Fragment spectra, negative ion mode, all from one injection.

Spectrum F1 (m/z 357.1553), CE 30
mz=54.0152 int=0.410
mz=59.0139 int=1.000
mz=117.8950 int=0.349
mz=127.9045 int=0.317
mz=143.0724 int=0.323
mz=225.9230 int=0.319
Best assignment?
Best ion formula, uncertain: C17H25O8-. This scan alone may not settle the call. The spectrum may be mixed. RT 1631 s.

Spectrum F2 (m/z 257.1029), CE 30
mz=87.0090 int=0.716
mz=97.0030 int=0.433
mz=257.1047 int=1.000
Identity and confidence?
The ion is C12H17O6-. This scan alone may not settle the call. The spectrum may be mixed. RT 1632 s.
Peak formulas, by exact mass: m/z 257.1047 precursor; m/z 87.0090 C3H3O3-

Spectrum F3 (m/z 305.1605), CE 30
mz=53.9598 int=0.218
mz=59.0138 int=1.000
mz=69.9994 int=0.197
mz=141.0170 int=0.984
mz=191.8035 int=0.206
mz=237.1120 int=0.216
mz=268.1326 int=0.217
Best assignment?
Best ion formula, uncertain: C14H25O7-. This scan alone may not settle the call. The spectrum may be mixed. RT 1632 s.

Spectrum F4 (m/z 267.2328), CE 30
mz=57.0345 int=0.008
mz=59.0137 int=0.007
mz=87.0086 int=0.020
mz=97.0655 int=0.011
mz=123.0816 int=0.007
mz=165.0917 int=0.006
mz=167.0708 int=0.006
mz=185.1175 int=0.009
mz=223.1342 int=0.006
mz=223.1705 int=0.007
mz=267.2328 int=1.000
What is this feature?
C17H31O2-; most likely C17H32O2 as [M-H]-. No structure assigned. RT 1632 s.

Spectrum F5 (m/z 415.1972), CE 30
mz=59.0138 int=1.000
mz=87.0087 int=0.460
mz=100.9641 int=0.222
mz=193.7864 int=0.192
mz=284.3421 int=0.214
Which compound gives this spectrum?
The ion is C20H31O9-. This scan alone may not settle the call. The spectrum may be mixed. RT 1632 s.
Peak formulas, by exact mass: m/z 87.0087 C3H3O3-; m/z 59.0138 C2H3O2-

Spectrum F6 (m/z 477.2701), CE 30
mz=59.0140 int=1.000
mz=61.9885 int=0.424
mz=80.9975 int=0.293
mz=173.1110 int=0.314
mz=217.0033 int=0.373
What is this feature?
Best ion formula, uncertain: C23H41O10-. Another ion of the same compound would help confirm this. The spectrum may be mixed. RT 1631 s.
Peak formulas, by exact mass: m/z 80.9975 C4HO2-; m/z 59.0140 C2H3O2-

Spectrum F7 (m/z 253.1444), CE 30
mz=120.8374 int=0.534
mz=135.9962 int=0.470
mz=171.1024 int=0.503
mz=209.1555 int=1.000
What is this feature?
C14H21O4-; most likely C14H22O4 as [M-H]-. No structure assigned. The spectrum may be mixed. RT 1631 s.
Peak formulas, by exact mass: m/z 209.1555 C13H21O2- (loss of CO2); m/z 171.1024 C9H15O3- (loss of C5H6O)
Candidates for C14H22O4 [M-H]-, with the chance of each: C=C1C(=O)OC(CCCCCCCC)C1C(=O)O 0.26; 4-methyl-2-octyl-5-oxo-2H-furan-3-carboxylic acid, CCCCCCCCC1OC(=O)C(C)=C1C(=O)O 0.05; not listed 0.69

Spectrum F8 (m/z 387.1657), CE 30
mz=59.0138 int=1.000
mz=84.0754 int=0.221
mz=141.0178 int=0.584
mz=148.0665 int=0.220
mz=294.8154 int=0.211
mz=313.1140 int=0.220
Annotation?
Best ion formula, uncertain: C18H27O9-. This scan alone may not settle the call. Much of the strong signal is not assigned to this ion. The spectrum may be mixed. RT 1631 s.

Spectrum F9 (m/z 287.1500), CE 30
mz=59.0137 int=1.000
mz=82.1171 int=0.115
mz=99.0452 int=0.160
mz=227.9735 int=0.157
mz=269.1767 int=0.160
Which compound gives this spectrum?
Best ion formula, uncertain: C14H23O6-. The spectrum may be mixed. RT 1633 s.
Peak formulas, by exact mass: m/z 99.0452 C5H7O2-; m/z 59.0137 C2H3O2-

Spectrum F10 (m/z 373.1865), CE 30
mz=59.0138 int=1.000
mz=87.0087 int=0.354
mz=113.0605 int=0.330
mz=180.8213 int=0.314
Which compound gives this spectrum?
Best ion formula, uncertain: C18H29O8-. RT 1631 s.
Peak formulas, by exact mass: m/z 113.0605 C6H9O2-; m/z 87.0087 C3H3O3-; m/z 59.0138 C2H3O2-

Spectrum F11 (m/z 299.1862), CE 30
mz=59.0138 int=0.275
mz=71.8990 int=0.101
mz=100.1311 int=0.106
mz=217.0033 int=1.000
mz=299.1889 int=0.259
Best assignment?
Best ion formula, uncertain: C16H27O5-. Another ion of the same compound would help confirm this. Much of the strong signal is not assigned to this ion. The spectrum may be mixed. RT 1633 s.

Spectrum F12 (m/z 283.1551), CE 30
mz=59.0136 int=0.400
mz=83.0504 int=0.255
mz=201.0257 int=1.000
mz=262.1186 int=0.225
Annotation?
Best ion formula, uncertain: C15H23O5-. This scan alone may not settle the call. The spectrum may be mixed. RT 1632 s.

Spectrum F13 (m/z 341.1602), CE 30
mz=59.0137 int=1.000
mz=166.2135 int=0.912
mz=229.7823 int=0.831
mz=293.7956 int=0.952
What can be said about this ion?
The ion is C17H25O7-. This scan alone may not settle the call. Much of the strong signal is not assigned to this ion. The spectrum may be mixed. RT 1635 s.

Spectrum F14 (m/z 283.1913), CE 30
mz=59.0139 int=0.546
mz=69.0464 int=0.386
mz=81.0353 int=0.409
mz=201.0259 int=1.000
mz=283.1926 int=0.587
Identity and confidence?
Best ion formula, uncertain: C16H27O4-. The spectrum may be mixed. RT 1634 s.

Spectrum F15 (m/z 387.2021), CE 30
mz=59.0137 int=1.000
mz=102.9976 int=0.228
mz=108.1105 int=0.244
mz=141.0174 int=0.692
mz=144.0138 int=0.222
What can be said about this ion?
The ion is C19H31O8-. This scan alone may not settle the call. Much of the strong signal is not assigned to this ion. The spectrum may be mixed. RT 1634 s.

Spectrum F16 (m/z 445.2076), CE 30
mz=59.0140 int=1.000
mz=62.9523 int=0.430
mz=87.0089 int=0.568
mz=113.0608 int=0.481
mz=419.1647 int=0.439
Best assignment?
The ion is C21H33O10-. This scan alone may not settle the call. The spectrum may be mixed. RT 1634 s.
Peak formulas, by exact mass: m/z 113.0608 C6H9O2-; m/z 87.0089 C3H3O3-; m/z 59.0140 C2H3O2-

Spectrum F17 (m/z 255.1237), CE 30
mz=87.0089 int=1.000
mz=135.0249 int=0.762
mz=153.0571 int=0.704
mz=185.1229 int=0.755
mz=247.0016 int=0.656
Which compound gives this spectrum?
Best ion formula, uncertain: C13H19O5-. This scan alone may not settle the call. The spectrum may be mixed. RT 1635 s.

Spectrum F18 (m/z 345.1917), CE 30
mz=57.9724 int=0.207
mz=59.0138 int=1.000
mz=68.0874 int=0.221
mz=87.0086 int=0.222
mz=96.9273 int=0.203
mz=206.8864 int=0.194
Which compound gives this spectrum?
Best ion formula, uncertain: C17H29O7-. The spectrum may be mixed. RT 1631 s.
Peak formulas, by exact mass: m/z 87.0086 C3H3O3-; m/z 59.0138 C2H3O2-

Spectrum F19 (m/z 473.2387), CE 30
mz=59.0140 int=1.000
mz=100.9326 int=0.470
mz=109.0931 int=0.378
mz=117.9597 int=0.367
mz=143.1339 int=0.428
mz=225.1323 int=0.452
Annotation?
Best ion formula, uncertain: C23H37O10-. This scan alone may not settle the call. The spectrum may be mixed. RT 1635 s.

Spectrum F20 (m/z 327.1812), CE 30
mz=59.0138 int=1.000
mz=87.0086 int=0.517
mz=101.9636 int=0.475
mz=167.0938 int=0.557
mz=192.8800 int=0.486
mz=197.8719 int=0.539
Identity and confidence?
Best ion formula, uncertain: C17H27O6-. This scan alone may not settle the call. The spectrum may be mixed. RT 1633 s.

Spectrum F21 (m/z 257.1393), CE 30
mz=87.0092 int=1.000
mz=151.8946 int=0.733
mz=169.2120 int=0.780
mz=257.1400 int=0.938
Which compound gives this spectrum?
The ion is C13H21O5-. This scan alone may not settle the call. The spectrum may be mixed. RT 1634 s.

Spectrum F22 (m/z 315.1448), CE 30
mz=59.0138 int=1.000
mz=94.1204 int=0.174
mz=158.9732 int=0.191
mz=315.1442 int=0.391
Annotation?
The ion is C15H23O7-. This scan alone may not settle the call. RT 1635 s.
Peak formulas, by exact mass: m/z 315.1442 precursor; m/z 59.0138 C2H3O2-

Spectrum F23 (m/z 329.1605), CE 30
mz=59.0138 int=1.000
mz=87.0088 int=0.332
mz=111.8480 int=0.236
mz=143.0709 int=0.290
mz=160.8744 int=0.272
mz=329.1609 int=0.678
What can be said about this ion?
Best ion formula, uncertain: C16H25O7-. RT 1633 s.
Peak formulas, by exact mass: m/z 329.1609 precursor; m/z 143.0709 C7H11O3-; m/z 87.0088 C3H3O3-; m/z 59.0138 C2H3O2-

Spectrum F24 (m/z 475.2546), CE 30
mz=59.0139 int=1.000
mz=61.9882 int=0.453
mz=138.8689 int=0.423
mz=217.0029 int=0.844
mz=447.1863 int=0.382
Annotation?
Best ion formula, uncertain: C23H39O10-. Another ion of the same compound would help confirm this. Much of the strong signal is not assigned to this ion. The spectrum may be mixed. RT 1634 s.

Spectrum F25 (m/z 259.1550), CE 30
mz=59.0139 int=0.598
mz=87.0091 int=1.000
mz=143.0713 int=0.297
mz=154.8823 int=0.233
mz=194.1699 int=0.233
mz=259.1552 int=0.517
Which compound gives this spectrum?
Best ion formula, uncertain: C13H23O5-. The spectrum may be mixed. RT 1633 s.
Peak formulas, by exact mass: m/z 259.1552 precursor; m/z 143.0713 C7H11O3-; m/z 87.0091 C3H3O3-; m/z 59.0139 C2H3O2-

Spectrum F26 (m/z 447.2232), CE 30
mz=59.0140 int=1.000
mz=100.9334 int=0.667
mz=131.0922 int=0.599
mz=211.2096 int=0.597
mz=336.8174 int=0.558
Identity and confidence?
Best ion formula, uncertain: C21H35O10-. This scan alone may not settle the call. Much of the strong signal is not assigned to this ion. The spectrum may be mixed. RT 1633 s.

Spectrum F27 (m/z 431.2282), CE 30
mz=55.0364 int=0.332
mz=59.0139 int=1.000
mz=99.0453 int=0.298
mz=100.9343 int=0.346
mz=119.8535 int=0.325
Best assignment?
Best ion formula, uncertain: C21H35O9-. This scan alone may not settle the call. The spectrum may be mixed. RT 1635 s.
Peak formulas, by exact mass: m/z 99.0453 C5H7O2-; m/z 59.0139 C2H3O2-

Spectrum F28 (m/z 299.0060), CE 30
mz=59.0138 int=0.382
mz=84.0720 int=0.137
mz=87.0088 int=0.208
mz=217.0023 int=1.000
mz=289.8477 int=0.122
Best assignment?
Formula: undetermined. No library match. The spectrum may be mixed. RT 1631 s.

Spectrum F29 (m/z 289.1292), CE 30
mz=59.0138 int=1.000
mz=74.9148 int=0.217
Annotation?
The ion is C13H21O7-. This scan alone may not settle the call. RT 1633 s.
Peak formulas, by exact mass: m/z 59.0138 C2H3O2-

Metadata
Organism: Caenorhabditis elegans
Acquired on: Thermo Orbitrap ID-X Tribrid
Study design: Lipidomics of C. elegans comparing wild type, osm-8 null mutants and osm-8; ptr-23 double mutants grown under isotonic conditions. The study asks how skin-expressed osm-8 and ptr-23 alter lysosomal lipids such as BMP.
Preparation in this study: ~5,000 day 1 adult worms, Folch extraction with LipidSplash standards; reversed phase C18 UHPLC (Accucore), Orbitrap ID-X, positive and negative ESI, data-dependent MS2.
Sample: method: negative mode lipidomics, C18; genotype: osm-8(dr170) ptr-23(dr180) double mutant; medium: NGM plates with OP50, 51 mM NaCl; time: day 1 adult; material: whole worms (day 1 adults)
Title: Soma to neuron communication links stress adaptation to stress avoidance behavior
